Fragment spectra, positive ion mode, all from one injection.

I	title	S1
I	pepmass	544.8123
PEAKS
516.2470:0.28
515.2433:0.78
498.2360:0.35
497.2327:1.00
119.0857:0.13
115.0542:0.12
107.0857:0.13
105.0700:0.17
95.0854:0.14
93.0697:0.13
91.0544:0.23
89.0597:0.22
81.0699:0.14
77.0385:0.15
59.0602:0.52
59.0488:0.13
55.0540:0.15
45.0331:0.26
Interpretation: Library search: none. No confident formula. Fragments with one fitting formula: 119.0857 C9H11+, 115.0542 C9H7+, 107.0857 C8H11+, 105.0700 C8H9+, 95.0854 C7H11+, 93.0697 C7H9+, 91.0544 C7H7+, 89.0597 C4H9O2+, 81.0699 C6H9+, 77.0385 C6H5+, 59.0602 C2H7N2+, 59.0488 C3H7O+, 55.0540 C4H7+, 45.0331 C2H5O+. Retention time: 11.4 min.

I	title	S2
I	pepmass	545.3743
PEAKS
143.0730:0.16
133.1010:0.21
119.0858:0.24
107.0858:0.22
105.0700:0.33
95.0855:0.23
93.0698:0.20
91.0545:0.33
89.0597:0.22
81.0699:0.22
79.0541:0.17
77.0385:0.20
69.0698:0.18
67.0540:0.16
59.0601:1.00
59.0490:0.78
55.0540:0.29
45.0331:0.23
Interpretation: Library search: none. Formula candidates: C35H49N2O3+, score 0.12. Fragments with one fitting formula: 119.0858 C9H11+, 107.0858 C8H11+, 105.0700 C8H9+, 95.0855 C7H11+, 93.0698 C7H9+, 91.0545 C7H7+, 89.0597 C4H9O2+, 81.0699 C6H9+, 79.0541 C6H7+, 77.0385 C6H5+, 69.0698 C5H9+, 67.0540 C5H7+, 59.0601 C2H7N2+, 59.0490 C3H7O+, 55.0540 C4H7+, 45.0331 C2H5O+. Retention time: 12.0 min.

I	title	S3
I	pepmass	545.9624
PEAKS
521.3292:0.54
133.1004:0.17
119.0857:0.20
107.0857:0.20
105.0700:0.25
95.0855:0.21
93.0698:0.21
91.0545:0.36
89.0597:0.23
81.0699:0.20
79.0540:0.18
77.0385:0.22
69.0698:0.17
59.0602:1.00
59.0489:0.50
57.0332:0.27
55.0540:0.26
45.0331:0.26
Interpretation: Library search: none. No confident formula. Fragments with one fitting formula: 119.0857 C9H11+, 107.0857 C8H11+, 105.0700 C8H9+, 95.0855 C7H11+, 93.0698 C7H9+, 91.0545 C7H7+, 89.0597 C4H9O2+, 81.0699 C6H9+, 79.0540 C6H7+, 77.0385 C6H5+, 69.0698 C5H9+, 59.0602 C2H7N2+, 59.0489 C3H7O+, 57.0332 C3H5O+, 55.0540 C4H7+, 45.0331 C2H5O+. Retention time: 11.6 min.

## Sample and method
Species named by the depositors: Water
Preparation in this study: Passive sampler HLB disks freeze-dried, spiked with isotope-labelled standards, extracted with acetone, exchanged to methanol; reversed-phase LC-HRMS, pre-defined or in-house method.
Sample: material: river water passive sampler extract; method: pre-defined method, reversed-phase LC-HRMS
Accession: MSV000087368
